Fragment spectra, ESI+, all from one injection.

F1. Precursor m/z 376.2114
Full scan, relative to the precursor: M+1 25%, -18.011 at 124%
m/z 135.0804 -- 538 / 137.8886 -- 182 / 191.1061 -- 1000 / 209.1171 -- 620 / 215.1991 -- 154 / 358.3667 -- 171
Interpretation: The ion is C21H30NO5+. Another ion of the same compound would help confirm this. RT 0.5 min. Collision energy 30.

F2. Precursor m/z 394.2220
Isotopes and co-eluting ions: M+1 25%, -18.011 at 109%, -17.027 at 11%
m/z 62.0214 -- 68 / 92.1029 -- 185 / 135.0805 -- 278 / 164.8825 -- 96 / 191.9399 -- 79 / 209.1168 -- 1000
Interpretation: The ion is C21H32NO6+. A better scan would help confirm this. RT 0.5 min. Collision energy 30.

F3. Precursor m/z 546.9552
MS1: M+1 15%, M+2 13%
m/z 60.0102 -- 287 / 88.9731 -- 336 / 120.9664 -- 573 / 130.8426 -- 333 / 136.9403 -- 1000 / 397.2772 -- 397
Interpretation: Likely inorganic or metal-containing ion. (p = 0.65). RT 0.5 min. Collision energy 30.

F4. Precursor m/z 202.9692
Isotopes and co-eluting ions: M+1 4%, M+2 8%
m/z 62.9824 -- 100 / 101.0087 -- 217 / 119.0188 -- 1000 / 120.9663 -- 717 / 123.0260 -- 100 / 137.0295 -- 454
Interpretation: Probably not a sample metabolite as such: salt cluster ion, C2H6O6PNa2+. A better scan would help confirm this. (p = 0.95). RT 0.5 min. Collision energy 30.

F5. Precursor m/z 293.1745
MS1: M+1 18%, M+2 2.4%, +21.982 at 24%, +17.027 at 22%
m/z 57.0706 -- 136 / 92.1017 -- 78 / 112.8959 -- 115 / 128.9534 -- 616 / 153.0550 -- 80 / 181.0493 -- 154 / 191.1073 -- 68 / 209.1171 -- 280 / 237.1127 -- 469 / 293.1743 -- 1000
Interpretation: Best ion formula, uncertain: C17H25O4+. Another ion of the same compound would help confirm this. (p = 0.76). RT 0.5 min. Collision energy 30.
Peaks:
  293.1743: C17H25O4+ (precursor)
  237.1127: C13H17O4+ loss of C4H8
  209.1171: C12H17O3+ loss of C5H8O
  191.1073: C12H15O2+
  181.0493: C9H9O4+
  153.0550: C8H9O3+
  57.0706: C4H9+

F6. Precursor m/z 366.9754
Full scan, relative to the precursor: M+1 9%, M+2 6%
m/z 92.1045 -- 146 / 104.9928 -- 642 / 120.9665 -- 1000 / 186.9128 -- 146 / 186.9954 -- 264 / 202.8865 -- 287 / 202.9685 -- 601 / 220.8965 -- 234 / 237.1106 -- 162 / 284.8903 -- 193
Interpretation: Probably not a sample metabolite as such: salt cluster ion, C6H12O10PNa4+. (p = 0.93). RT 0.5 min. Collision energy 30.

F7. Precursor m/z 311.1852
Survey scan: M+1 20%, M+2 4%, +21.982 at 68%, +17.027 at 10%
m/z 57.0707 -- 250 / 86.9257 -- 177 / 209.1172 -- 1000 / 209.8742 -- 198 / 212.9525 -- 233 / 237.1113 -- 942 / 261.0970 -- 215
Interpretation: Best ion formula, uncertain: C17H27O5+. A better scan would help confirm this. RT 0.5 min. Collision energy 30.

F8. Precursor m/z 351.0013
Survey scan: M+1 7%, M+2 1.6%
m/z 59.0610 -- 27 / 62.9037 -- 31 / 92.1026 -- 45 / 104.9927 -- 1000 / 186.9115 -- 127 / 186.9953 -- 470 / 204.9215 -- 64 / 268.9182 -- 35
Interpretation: Probably not a sample metabolite as such: salt cluster ion, C8H12O8Na5+. (p = 0.97). RT 0.5 min. Collision energy 30.

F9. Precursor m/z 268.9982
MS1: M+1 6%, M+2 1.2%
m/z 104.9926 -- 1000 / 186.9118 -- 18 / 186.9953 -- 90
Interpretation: Probably not a sample metabolite as such: salt cluster ion, C6H9O6Na4+. (p = 0.97). RT 0.6 min. Collision energy 30.

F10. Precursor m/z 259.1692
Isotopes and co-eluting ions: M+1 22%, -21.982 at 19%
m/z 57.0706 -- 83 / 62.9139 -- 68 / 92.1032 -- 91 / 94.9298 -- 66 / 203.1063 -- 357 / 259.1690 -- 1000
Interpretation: Best ion formula, uncertain: C17H23O2+. (p = 0.89). RT 0.6 min. Collision energy 30.
Peaks:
  259.1690: C17H23O2+ (precursor)
  203.1063: C13H15O2+ loss of C4H8
  57.0706: C4H9+

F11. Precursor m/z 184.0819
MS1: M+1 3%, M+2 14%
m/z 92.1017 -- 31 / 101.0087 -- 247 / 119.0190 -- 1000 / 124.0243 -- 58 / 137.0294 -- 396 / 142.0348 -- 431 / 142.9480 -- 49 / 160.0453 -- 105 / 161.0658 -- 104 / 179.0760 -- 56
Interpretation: Probably not a sample metabolite as such: magnesium adduct ion, MgC7H14NO3+. (p = 0.67). RT 0.6 min. Collision energy 30.

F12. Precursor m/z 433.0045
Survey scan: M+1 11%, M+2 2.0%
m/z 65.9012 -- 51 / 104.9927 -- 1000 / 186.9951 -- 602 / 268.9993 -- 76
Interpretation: Probably not a sample metabolite as such: salt cluster ion, C10H15O10Na6+. (p = 0.87). RT 0.6 min. Collision energy 30.

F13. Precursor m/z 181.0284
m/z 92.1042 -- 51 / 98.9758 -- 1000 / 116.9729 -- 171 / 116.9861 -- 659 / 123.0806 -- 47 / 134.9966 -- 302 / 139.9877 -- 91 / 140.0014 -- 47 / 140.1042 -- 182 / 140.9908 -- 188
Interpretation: Probably not a sample metabolite as such: calcium adduct ion, CaC6H9N2O2+. (p = 0.89) The spectrum may be mixed. RT 0.6 min. Collision energy 30.

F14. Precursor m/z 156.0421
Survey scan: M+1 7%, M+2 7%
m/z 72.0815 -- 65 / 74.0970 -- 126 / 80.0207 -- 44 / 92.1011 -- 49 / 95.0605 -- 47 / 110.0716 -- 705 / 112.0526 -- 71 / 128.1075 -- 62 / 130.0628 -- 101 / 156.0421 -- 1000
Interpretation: Best ion formula, uncertain: C3H11NO4P+. The call may need more than this one scan. RT 0.6 min. Collision energy 30.

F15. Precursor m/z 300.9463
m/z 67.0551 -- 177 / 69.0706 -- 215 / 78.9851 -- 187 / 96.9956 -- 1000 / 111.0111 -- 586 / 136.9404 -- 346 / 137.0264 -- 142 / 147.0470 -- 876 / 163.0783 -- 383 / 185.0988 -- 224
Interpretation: Probably not a sample metabolite as such: salt cluster ion, C6H9O6Na2K2+. A better scan would help confirm this. (p = 0.95) The spectrum may be mixed. RT 0.6 min. Collision energy 30.

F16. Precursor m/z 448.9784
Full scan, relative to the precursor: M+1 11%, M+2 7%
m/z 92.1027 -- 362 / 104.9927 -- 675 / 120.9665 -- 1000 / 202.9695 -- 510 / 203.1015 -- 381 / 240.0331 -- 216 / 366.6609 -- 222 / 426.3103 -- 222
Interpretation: Likely inorganic or metal-containing ion. (p = 0.80). RT 0.6 min. Collision energy 30.

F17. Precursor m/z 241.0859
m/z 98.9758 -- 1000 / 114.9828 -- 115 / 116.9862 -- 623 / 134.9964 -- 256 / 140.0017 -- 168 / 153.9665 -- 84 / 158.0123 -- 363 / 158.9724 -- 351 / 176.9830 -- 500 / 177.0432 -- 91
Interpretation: Probably not a sample metabolite as such: calcium adduct ion, CaC9H17N2O3+. (p = 0.76) The spectrum may be mixed. RT 0.6 min. Collision energy 30.

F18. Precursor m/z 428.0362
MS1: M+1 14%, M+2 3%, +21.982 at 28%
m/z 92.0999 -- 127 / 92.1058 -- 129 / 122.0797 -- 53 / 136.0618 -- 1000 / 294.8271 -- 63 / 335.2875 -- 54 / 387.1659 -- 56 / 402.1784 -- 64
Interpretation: Likely Adenosine 3',5'-diphosphate, Nc1ncnc2c1ncn2C1OC(COP(=O)(O)O)C(OP(=O)(O)O)C1O or a close isomer (C10H15N5O10P2, [M+H]+). (p = 0.77). RT 0.7 min. Collision energy 30.
Ranked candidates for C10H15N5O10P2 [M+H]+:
  Adenosine 5'-diphosphate, Nc1ncnc2c1ncn2C1OC(COP(=O)(O)OP(=O)(O)O)C(O)C1O: 0.10
  adenosine-2'-5'-diphosphate, Nc1ncnc2c1ncn2C1OC(COP(=O)(O)O)C(O)C1OP(=O)(O)O: 0.05
  Adenosine 3',5'-diphosphate, Nc1ncnc2c1ncn2C1OC(COP(=O)(O)O)C(OP(=O)(O)O)C1O: 0.05
  none of these: 0.80

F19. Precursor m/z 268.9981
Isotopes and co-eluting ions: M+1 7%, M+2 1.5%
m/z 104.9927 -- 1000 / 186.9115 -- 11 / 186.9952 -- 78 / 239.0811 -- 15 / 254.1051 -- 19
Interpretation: Probably not a sample metabolite as such: salt cluster ion, C6H9O6Na4+. (p = 0.97). RT 0.7 min. Collision energy 30.

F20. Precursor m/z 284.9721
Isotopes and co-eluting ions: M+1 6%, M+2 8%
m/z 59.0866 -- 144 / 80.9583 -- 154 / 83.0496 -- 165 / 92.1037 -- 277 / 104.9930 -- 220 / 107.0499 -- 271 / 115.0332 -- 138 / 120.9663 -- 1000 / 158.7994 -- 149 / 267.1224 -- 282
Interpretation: Probably not a sample metabolite as such: salt cluster ion, C6H9O6Na3K+. (p = 0.94). RT 0.7 min. Collision energy 30.

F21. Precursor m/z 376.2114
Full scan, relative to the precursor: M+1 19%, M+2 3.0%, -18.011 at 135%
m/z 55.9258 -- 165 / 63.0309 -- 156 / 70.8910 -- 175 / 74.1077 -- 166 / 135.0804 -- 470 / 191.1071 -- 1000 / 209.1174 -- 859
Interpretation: Likely Bisphenol A (2,3-dihydroxypropyl) glycidyl ether, CC(C)(c1ccc(OCC(O)CO)cc1)c1ccc(OCC2CO2)cc1 (C21H26O5, [M+NH4]+). (p = 0.86). RT 0.7 min. Collision energy 30.
Ranked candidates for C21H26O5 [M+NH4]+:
  Bisphenol A (2,3-dihydroxypropyl) glycidyl ether, CC(C)(c1ccc(OCC(O)CO)cc1)c1ccc(OCC2CO2)cc1: 0.86
  none of these: 0.14
Peaks:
  209.1174: C12H17O3+
  191.1071: C12H15O2+
  135.0804: C9H11O+

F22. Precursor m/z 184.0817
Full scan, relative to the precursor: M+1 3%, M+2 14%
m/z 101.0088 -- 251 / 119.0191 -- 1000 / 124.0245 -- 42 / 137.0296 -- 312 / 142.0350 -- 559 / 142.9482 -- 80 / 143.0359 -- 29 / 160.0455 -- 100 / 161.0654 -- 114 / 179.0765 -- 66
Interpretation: Probably not a sample metabolite as such: magnesium adduct ion, MgC7H14NO3+. (p = 0.67). RT 0.7 min. Collision energy 30.

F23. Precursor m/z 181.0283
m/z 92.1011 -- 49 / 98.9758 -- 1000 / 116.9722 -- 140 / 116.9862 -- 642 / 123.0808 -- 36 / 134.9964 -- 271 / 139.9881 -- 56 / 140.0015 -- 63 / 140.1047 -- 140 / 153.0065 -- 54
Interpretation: Likely inorganic or metal-containing ion. (p = 0.80) The spectrum may be mixed. RT 0.7 min. Collision energy 30.

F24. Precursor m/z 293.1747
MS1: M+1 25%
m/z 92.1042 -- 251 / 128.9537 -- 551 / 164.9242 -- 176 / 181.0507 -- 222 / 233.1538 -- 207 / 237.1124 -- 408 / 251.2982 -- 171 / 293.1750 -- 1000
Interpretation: Best ion formula, uncertain: C17H25O4+. RT 0.7 min. Collision energy 30.

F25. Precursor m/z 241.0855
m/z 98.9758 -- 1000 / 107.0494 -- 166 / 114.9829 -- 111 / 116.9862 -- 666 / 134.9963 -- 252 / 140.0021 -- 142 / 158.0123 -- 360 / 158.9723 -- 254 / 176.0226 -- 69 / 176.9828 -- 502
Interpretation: Probably not a sample metabolite as such: calcium adduct ion, CaC9H17N2O3+. (p = 0.76) The spectrum may be mixed. RT 0.8 min. Collision energy 30.

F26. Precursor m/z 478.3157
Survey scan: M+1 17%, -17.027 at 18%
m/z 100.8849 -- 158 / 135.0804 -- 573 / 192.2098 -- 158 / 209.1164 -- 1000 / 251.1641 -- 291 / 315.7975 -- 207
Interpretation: Best ion formula, uncertain: C27H44NO6+. A better scan would help confirm this. RT 0.8 min. Collision energy 30.

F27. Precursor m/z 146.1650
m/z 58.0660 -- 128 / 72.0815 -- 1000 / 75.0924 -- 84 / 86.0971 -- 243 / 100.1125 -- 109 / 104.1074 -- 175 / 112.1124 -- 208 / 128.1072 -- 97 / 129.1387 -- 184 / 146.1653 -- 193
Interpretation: Tentatively spermidine, NCCCCNCCCN (C7H19N3, [M+H]+). (p = 0.59) The spectrum may be mixed. RT 0.8 min. Collision energy 30.
Ranked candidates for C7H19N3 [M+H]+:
  spermidine, NCCCCNCCCN: 0.59
  none of these: 0.41
Peaks:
  146.1653: C7H20N3+ (precursor)
  129.1387: C7H17N2+ loss of NH3
  100.1125: C6H14N+ loss of CH6N2
  86.0971: C5H12N+ loss of C2H8N2
  75.0924: C3H11N2+ loss of C4H9N
  72.0815: C4H10N+ loss of C3H10N2
  58.0660: C3H8N+ loss of C4H12N2

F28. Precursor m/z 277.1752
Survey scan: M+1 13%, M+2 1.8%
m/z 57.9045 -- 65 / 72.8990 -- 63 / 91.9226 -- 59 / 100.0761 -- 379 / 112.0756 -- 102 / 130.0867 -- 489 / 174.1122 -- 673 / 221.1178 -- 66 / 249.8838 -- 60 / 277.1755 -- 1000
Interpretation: Best ion formula, uncertain: C12H25N2O5+. (p = 0.81). RT 0.8 min. Collision energy 30.
Peaks:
  277.1755: C12H25N2O5+ (precursor)
  174.1122: C8H16NO3+
  130.0867: C6H12NO2+
  112.0756: C6H10NO+
  100.0761: C5H10NO+

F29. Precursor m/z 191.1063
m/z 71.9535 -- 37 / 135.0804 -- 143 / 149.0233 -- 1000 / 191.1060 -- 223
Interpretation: The ion is C12H15O2+. Another ion of the same compound would help confirm this. Some main peaks are unassigned, so the spectrum may be mixed. The spectrum may be mixed. RT 0.8 min. Collision energy 30.

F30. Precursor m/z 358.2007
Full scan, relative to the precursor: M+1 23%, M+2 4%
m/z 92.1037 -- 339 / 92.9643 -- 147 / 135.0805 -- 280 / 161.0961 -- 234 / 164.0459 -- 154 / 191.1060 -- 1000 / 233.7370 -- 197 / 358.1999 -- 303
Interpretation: The ion is C21H28NO4+. A better scan would help confirm this. RT 0.8 min. Collision energy 30.

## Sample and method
Species: Homo sapiens
Mass spectrometer: Thermo Q Exactive Orbitrap
Material: cultured CD34+-derived reticulocytes
Method: lipidomics, positive mode
Extract: MeOH:MeCN:H2O (5:3:2)
Study: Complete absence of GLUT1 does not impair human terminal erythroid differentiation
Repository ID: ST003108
